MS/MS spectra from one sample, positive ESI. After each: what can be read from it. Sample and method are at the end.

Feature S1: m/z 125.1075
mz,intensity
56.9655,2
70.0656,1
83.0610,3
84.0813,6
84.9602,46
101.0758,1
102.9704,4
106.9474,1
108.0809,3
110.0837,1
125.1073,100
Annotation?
Ion formula probably C7H13N2+. Eluted at 22.3 min.

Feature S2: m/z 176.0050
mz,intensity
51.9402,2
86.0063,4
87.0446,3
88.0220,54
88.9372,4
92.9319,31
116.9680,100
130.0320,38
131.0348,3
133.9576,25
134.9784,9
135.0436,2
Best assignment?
Likely inorganic or metal-containing ion. Confidence 0.80. Eluted at 22.3 min.

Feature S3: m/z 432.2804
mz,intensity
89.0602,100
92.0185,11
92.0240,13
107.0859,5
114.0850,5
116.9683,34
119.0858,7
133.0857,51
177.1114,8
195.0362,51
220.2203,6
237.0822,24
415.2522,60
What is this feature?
Ion formula probably C18H42NO10+. This spectrum alone may not be enough to confirm it. Eluted at 22.3 min.

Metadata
Instrument: Q-Exactive MS
Study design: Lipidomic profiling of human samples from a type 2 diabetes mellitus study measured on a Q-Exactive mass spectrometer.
Run type: pooled QC
Data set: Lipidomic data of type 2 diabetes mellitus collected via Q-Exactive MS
Tags: metabolomics
